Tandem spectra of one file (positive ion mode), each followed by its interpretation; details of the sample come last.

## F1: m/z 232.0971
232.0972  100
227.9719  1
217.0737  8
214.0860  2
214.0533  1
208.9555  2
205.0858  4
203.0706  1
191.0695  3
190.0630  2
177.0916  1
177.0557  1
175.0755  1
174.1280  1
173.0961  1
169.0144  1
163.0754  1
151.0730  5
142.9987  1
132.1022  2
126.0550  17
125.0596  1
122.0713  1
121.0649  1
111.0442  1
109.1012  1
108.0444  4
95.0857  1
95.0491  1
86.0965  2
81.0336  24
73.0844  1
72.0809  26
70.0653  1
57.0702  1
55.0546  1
Likely formula C13H13NO3 ([M+H]+, ion C13H14NO3+). Retention 1.0 min.
Peak assignments: m/z 232.0972 precursor; m/z 217.0737 C12H11NO3+•; m/z 214.0860 C13H12NO2+ loss of H2O; m/z 205.0858 C12H13O3+ loss of HCN; m/z 191.0695 C11H11O3+ loss of C2H3N; m/z 177.0916 C11H13O2+ loss of C2HNO; m/z 126.0550 C6H8NO2+; m/z 125.0596 C7H9O2+; m/z 108.0444 C6H6NO+; m/z 95.0857 C7H11+; m/z 95.0491 C6H7O+; m/z 81.0336 C5H5O+; m/z 70.0653 C4H8N+; m/z 57.0702 C4H9+; m/z 55.0546 C4H7+

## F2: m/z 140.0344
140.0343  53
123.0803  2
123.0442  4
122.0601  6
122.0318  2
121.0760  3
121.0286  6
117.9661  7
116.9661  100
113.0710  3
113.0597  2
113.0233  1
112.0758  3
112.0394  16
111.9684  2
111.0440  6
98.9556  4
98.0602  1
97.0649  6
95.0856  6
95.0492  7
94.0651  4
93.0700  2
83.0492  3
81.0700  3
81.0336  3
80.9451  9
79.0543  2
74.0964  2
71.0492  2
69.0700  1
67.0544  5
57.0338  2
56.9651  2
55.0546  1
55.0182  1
Ion formula C6H6NO3+; adduct and structure open. May be an in-source fragment. Retention 1.3 min.

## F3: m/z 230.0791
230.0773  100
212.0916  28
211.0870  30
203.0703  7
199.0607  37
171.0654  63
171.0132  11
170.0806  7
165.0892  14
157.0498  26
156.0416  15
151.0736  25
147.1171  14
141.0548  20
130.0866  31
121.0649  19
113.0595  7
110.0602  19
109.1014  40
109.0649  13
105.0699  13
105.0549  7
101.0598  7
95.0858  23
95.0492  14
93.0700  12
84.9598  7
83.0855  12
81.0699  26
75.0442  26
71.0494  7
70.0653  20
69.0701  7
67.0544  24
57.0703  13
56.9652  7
Small ions: 171.0654 C8H11O4+, 157.0498 C7H9O4+, 141.0548 C7H9O3+, 130.0866 C6H12NO2+, 121.0649 C8H9O+, 113.0595 C6H9O2+, 110.0602 C6H8NO+, 109.0649 C7H9O+, 105.0699 C8H9+, 105.0549 C4H9O3+, 101.0598 C5H9O2+, 95.0858 C7H11+, 95.0492 C6H7O+, 93.0700 C7H9+, 83.0855 C6H11+, 81.0699 C6H9+, 75.0442 C3H7O2+, 71.0494 C4H7O+, 70.0653 C4H8N+, 69.0701 C5H9+, 67.0544 C5H7+, 57.0703 C4H9+. Often a marker: 70.0653 (proline immonium); isomers are possible. Formula: undetermined. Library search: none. Retention 1.5 min.

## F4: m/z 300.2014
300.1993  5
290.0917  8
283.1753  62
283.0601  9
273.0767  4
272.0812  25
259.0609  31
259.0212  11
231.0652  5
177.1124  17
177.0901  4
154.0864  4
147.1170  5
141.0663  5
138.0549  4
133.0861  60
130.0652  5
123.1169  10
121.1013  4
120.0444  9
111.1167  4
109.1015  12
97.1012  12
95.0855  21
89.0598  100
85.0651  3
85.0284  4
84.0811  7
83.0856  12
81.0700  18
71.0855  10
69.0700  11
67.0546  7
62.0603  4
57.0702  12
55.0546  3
[M+NH4]+ of C12H26O7; a weak lead is Hexaethylene glycol, OCCOCCOCCOCCOCCOCCO or something close to it. Retention 1.6 min.
Ranked candidates for C12H26O7 [M+NH4]+: Hexaethylene glycol, OCCOCCOCCOCCOCCOCCO: 0.23; other: 0.77
Peak assignments: m/z 300.1993 precursor; m/z 283.1753 C12H27O7+ loss of NH3; m/z 147.1170 C11H15+; m/z 133.0861 C6H13O3+; m/z 123.1169 C9H15+; m/z 121.1013 C9H13+; m/z 109.1015 C8H13+; m/z 97.1012 C7H13+; m/z 95.0855 C7H11+; m/z 89.0598 C4H9O2+; m/z 83.0856 C6H11+; m/z 81.0700 C6H9+; m/z 71.0855 C5H11+; m/z 69.0700 C5H9+; m/z 67.0546 C5H7+; m/z 57.0702 C4H9+

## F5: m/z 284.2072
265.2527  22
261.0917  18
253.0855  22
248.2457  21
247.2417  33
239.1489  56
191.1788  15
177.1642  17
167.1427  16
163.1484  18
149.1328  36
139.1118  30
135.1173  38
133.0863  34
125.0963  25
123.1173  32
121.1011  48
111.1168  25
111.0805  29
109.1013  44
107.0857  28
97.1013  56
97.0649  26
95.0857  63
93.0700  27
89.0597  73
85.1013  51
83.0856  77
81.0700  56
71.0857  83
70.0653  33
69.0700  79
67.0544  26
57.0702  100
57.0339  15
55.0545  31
Best ion formula, uncertain: C12H30NO6+. Retention 1.9 min.
Peak assignments: m/z 239.1489 C10H23O6+ loss of C2H7N; m/z 167.1427 C11H19O+; m/z 149.1328 C11H17+; m/z 139.1118 C9H15O+; m/z 135.1173 C10H15+; m/z 133.0863 C6H13O3+; m/z 125.0963 C8H13O+; m/z 123.1173 C9H15+; m/z 121.1011 C9H13+; m/z 111.1168 C8H15+; m/z 111.0805 C7H11O+; m/z 109.1013 C8H13+; m/z 107.0857 C8H11+; m/z 97.1013 C7H13+; m/z 97.0649 C6H9O+; m/z 95.0857 C7H11+; m/z 93.0700 C7H9+; m/z 89.0597 C4H9O2+; m/z 85.1013 C6H13+; m/z 83.0856 C6H11+; m/z 81.0700 C6H9+; m/z 71.0857 C5H11+; m/z 69.0700 C5H9+; m/z 67.0544 C5H7+; m/z 57.0702 C4H9+; m/z 57.0339 C3H5O+; m/z 55.0545 C4H7+

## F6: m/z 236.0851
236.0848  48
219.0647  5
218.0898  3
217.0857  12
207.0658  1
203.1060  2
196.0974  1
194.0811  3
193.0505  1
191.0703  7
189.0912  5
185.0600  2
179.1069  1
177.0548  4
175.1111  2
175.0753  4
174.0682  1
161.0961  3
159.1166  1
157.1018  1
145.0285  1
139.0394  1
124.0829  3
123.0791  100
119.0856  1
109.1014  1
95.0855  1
Formula candidates: C11H14N3OS+, score 0.21. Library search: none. Retention 2.0 min.

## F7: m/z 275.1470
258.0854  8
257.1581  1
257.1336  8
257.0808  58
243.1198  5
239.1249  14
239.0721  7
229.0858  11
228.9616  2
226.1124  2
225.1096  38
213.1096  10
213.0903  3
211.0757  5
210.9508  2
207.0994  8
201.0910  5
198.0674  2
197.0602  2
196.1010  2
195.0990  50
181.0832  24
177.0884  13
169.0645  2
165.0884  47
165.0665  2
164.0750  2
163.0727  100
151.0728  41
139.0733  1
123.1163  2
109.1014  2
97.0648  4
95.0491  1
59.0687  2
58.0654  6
Best ion formula, uncertain: C9H19N6O4+. Retention 2.2 min.
Ranked candidates for C9H18N6O4 [M+H]+: COCN(CO)c1nc(N)nc(N(CO)COC)n1 (in silico): 0.09; COCN(COC)c1nc(N)nc(N(CO)CO)n1: 0.07; COCNc1nc(NCOC)nc(N(CO)CO)n1: 0.04; other: 0.80
Peak assignments: m/z 243.1198 C8H15N6O3+ loss of CH4O; m/z 239.1249 C9H15N6O2+ loss of 2 H2O; m/z 225.1096 C8H13N6O2+ loss of CH6O2; m/z 213.1096 C7H13N6O2+ loss of C2H6O2; m/z 207.0994 C8H11N6O+ loss of CH8O3; m/z 195.0990 C7H11N6O+ loss of C2H8O3; m/z 181.0832 C6H9N6O+ loss of C3H10O3; m/z 177.0884 C7H9N6+ loss of C2H10O4; m/z 165.0884 C6H9N6+; m/z 163.0727 C6H7N6+; m/z 58.0654 C3H8N+

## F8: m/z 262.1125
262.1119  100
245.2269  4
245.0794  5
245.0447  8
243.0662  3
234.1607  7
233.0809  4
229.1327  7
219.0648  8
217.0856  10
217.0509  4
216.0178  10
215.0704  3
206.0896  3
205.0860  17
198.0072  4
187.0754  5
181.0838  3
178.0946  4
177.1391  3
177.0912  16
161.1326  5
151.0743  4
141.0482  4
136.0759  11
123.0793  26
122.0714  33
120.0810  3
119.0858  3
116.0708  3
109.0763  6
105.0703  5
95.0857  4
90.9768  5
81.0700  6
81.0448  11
Small ions: 122.0714 C6H8N3+, 120.0810 C8H10N+, 119.0858 C9H11+, 116.0708 C5H10NO2+, 109.0763 C6H9N2+, 105.0703 C8H9+, 95.0857 C7H11+, 81.0700 C6H9+, 81.0448 C4H5N2+. Formula: undetermined. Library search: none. Retention 2.5 min.

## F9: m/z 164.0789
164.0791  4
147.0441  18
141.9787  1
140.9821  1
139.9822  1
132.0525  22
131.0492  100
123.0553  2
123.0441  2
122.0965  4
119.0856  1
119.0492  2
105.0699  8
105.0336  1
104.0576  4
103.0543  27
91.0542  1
Formula: undetermined. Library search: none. Retention 2.6 min.

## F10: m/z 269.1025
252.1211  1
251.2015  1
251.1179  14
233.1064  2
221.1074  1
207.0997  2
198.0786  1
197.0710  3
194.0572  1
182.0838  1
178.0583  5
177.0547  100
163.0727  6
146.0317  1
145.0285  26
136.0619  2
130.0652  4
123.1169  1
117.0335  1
Likely formula C13H16O6 ([M+H]+, ion C13H17O6+). A better scan would help confirm this. Retention 3.0 min.
Peak assignments: m/z 177.0547 C10H9O3+ loss of C3H8O3; m/z 145.0285 C9H5O2+

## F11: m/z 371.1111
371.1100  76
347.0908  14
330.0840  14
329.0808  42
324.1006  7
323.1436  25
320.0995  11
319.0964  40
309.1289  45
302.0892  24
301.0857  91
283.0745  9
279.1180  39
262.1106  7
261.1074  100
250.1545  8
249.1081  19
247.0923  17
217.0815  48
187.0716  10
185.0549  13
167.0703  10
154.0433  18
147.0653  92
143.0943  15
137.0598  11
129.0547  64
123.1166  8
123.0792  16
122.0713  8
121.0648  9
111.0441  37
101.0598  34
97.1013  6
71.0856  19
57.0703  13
Best ion formula, uncertain: C18H20NaO7+. A better scan would help confirm this. Retention 3.1 min.

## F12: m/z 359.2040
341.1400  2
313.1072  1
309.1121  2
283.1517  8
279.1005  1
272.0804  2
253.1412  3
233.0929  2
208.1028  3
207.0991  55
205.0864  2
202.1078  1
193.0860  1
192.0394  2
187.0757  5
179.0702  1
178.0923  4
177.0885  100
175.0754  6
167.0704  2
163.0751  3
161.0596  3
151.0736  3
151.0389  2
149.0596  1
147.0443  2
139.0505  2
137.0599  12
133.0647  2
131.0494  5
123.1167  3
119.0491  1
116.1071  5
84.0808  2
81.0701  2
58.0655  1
Ion formula C14H27N6O5+; adduct and structure open. Class: Organonitrogen compounds. Retention 3.2 min.
Ranked candidates for C14H28N6O6 [M+H-H2O]+: COCN(CO)c1nc(N(COC)COC)nc(N(COC)COC)n1: 0.30; other: 0.70
Peak assignments: m/z 283.1517 C11H19N6O3+ loss of C3H8O2; m/z 177.0885 C7H9N6+; m/z 137.0599 C8H9O2+; m/z 131.0494 C9H7O+; m/z 116.1071 C6H14NO+

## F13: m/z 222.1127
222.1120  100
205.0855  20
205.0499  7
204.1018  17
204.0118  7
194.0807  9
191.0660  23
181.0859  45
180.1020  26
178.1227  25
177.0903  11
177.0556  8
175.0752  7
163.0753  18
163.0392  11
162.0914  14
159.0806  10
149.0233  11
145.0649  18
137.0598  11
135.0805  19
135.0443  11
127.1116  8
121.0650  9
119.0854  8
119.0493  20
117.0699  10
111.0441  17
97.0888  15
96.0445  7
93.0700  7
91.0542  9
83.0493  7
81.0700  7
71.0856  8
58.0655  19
Ion formula C12H16NO3+; adduct and structure open. A better scan would help confirm this. Retention 3.2 min.
Peak assignments: m/z 222.1120 precursor; m/z 205.0855 C12H13O3+ loss of NH3; m/z 204.1018 C12H14NO2+ loss of H2O; m/z 194.0807 C10H12NO3+ loss of C2H4; m/z 181.0859 C10H13O3+ loss of C2H3N; m/z 180.1020 C10H14NO2+ loss of C2H2O; m/z 178.1227 C11H16NO+ loss of CO2; m/z 177.0903 C11H13O2+ loss of CH3NO; m/z 177.0556 C10H9O3+ loss of C2H7N; m/z 175.0752 C11H11O2+ loss of CH5NO; m/z 163.0753 C10H11O2+ loss of C2H5NO; m/z 163.0392 C9H7O3+ loss of C3H9N; m/z 162.0914 C10H12NO+ loss of C2H4O2; m/z 159.0806 C11H11O+ loss of CH5NO2; m/z 149.0233 C8H5O3+ loss of C4H11N; m/z 145.0649 C10H9O+ loss of C2H7NO2; m/z 137.0598 C8H9O2+ loss of C4H7NO; m/z 135.0805 C9H11O+ loss of C3H5NO2; m/z 135.0443 C8H7O2+ loss of C4H9NO; m/z 121.0650 C8H9O+; m/z 119.0854 C9H11+; m/z 119.0493 C8H7O+; m/z 117.0699 C9H9+; m/z 111.0441 C6H7O2+; m/z 96.0445 C5H6NO+; m/z 93.0700 C7H9+; m/z 91.0542 C7H7+; m/z 83.0493 C5H7O+; m/z 81.0700 C6H9+; m/z 71.0856 C5H11+; m/z 58.0655 C3H8N+

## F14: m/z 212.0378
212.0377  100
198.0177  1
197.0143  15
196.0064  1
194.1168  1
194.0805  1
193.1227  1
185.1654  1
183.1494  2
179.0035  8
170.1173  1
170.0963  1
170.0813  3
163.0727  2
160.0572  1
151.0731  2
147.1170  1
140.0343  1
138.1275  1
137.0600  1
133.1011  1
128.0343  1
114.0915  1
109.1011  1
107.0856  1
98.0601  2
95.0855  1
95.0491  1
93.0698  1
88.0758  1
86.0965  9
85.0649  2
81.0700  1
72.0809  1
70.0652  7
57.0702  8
Small ions: 140.0343 C6H6NO3+, 137.0600 C8H9O2+, 128.0343 C5H6NO3+, 98.0601 C5H8NO+, 85.0649 C5H9O+, 81.0700 C6H9+, 70.0652 C4H8N+. Often a marker: 70.0652 (proline immonium); isomers are possible. Formula: undetermined. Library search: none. Retention 3.3 min.

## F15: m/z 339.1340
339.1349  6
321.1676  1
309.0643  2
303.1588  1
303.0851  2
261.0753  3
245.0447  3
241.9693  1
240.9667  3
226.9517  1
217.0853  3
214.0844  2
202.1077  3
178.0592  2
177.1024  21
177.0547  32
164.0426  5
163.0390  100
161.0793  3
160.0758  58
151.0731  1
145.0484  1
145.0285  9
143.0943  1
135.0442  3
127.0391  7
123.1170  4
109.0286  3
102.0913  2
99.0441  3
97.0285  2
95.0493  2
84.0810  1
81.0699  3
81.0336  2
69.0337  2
Tentatively O=C(C=Cc1ccc(O)c(O)c1)NCCc1c[nH]c2ccc(O)cc12 (C19H18N2O4, [M+H]+). Retention 3.4 min.
Ranked candidates for C19H18N2O4 [M+H]+: O=C(C=Cc1ccc(O)c(O)c1)NCCc1c[nH]c2ccc(O)cc12: 0.65; NCCc1cn(C(=O)C=Cc2ccc(O)c(O)c2)c2ccc(O)cc12: 0.04; other: 0.31
Peak assignments: m/z 339.1349 precursor; m/z 177.1024 C10H13N2O+; m/z 177.0547 C10H9O3+; m/z 163.0390 C9H7O3+; m/z 160.0758 C10H10NO+; m/z 145.0285 C9H5O2+; m/z 127.0391 C6H7O3+

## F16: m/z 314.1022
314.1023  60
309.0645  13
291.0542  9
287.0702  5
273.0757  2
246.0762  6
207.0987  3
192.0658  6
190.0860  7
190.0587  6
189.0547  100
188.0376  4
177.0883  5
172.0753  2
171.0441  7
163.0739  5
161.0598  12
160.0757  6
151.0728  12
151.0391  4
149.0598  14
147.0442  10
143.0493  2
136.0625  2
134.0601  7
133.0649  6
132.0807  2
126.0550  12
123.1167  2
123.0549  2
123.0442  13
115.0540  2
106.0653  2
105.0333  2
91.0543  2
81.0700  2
Likely formula C17H15NO5 ([M+H]+, ion C17H16NO5+). Retention 3.5 min.
Ranked candidates for C17H15NO5 [M+H]+: O=C(C=CC=Cc1ccc(O)c(O)c1)Nc1ccc(O)c(O)c1 (in silico): 0.12; other: 0.88
Peak assignments: m/z 314.1023 precursor; m/z 246.0762 C13H12NO4+ loss of C4H4O; m/z 192.0658 C10H10NO3+; m/z 190.0860 C11H12NO2+; m/z 189.0547 C11H9O3+; m/z 171.0441 C11H7O2+; m/z 161.0598 C10H9O2+; m/z 160.0757 C10H10NO+; m/z 149.0598 C9H9O2+; m/z 147.0442 C9H7O2+; m/z 134.0601 C8H8NO+; m/z 133.0649 C9H9O+; m/z 126.0550 C6H8NO2+; m/z 123.0442 C7H7O2+

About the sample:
Mass spectrometer: Q Exactive
Sample: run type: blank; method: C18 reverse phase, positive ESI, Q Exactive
Dataset: Chemical and Genetic Fungal Diversity
Accession: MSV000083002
